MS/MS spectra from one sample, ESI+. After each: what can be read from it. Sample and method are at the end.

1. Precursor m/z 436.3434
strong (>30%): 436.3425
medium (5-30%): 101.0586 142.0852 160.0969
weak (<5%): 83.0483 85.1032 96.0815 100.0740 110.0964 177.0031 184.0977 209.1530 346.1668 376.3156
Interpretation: Ion formula probably C26H46NO4+. This scan alone may not settle the call. RT = 254 s

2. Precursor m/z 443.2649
strong (>30%): 203.1784 [C15H23+]
medium (5-30%): 79.0551 [C6H7+] 81.0695 [C6H9+] 91.0539 [C7H7+] 95.0866 105.0693 [C8H9+] 119.0850 [C9H11+] 133.0996 135.1192 147.1166 [C11H15+] 204.1820
weak (<5%): 80.0544 89.0606 [C4H9O2+] 121.0984
Interpretation: Ion formula probably C23H39O8+. This scan alone may not settle the call. (p = 0.87). RT = 246 s

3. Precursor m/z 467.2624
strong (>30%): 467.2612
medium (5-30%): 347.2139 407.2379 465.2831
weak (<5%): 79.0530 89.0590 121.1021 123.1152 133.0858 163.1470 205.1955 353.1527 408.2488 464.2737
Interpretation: Ion formula probably C23H40NaO8+. This scan alone may not settle the call. RT = 253 s

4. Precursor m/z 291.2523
strong (>30%): 89.0601
medium (5-30%): 85.1017 [C6H13+] 90.0626 107.0694 [C4H11O3+ loss of C12H24O] 133.0860 151.0956 [C6H15O4+ loss of C10H20]
weak (<5%): 95.0746 99.1157 116.9838 158.9983 185.1896 [C12H25O+ loss of C4H10O3] 195.0100 218.0202 289.2536
Interpretation: Likely formula C16H34O4 ([M+H]+, ion C16H35O4+). This scan alone may not settle the call. (p = 0.91). RT = 246 s.
Candidates for C16H34O4 [M+H]+, with the chance of each: 2-[2-(2-decoxyethoxy)ethoxy]ethanol, CCCCCCCCCCOCCOCCOCCO (0.39); 2-[2-[2-(3-methylnonoxy)ethoxy]ethoxy]ethanol, CCCCCCC(C)CCOCCOCCOCCO (0.03); something else (0.58)

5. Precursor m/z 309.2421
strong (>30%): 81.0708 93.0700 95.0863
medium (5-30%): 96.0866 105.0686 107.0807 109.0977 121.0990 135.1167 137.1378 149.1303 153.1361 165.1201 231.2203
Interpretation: The ion is C19H33O3+. Much of the strong signal is not assigned to this ion. RT = 252 s

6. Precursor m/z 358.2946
strong (>30%): 85.0288 [C4H5O2+] 358.2955 [precursor]
medium (5-30%): 299.2190
weak (<5%): 97.1038 144.0972 148.0400 161.1338 177.1633 [C13H21+ loss of C7H19NO4] 197.1862 203.1124 300.2286 341.2555 353.1676 356.3047
Interpretation: Ion formula probably C20H40NO4+. Likely class: Fatty Acyls. (p = 0.80). RT = 247 s

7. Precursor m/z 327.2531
strong (>30%): 79.0546 [C6H7+] 81.0705 [C6H9+] 93.0696 [C7H9+] 95.0864 [C7H11+] 97.1007 [C7H13+] 109.1018 [C8H13+] 121.1021 [C9H13+] 135.1163 [C10H15+ loss of C9H20O4]
medium (5-30%): 105.0727 133.1003 [C10H13+ loss of C9H22O4] 136.1229 149.1278 231.2089 249.2188
Interpretation: Likely formula C19H34O4 ([M+H]+, ion C19H35O4+). Likely class: Fatty Acyls. (p = 0.80). RT = 251 s.
Candidates for C19H34O4 [M+H]+, with the chance of each: Avocadyne Acetate, C#CCCCCCCCCCCCC(O)CC(O)COC(C)=O (0.30); 1,2-dihydroxyheptadec-16-yn-4-yl acetate, C#CCCCCCCCCCCCC(CC(O)CO)OC(C)=O (0.05); something else (0.65)

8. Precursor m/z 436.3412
strong (>30%): 436.3419 [precursor]
medium (5-30%): 142.0863 [C7H12NO2+] 160.0966 [C7H14NO3+]
weak (<5%): 100.0763 [C5H10NO+] 102.0621 124.0757 [C7H10NO+] 184.0947 199.1450 332.2271 336.2913 345.1680 346.1733 377.2315 434.2695
Interpretation: Ion formula probably C26H46NO4+. (p = 0.57). RT = 253 s

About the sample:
Species: Homo sapiens
MS platform: maXis
Run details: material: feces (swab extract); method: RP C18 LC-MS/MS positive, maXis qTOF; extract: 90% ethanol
Data set: AMG 500 antibiotics 09222016
Keywords: Fecal, American Gut, antibiotic
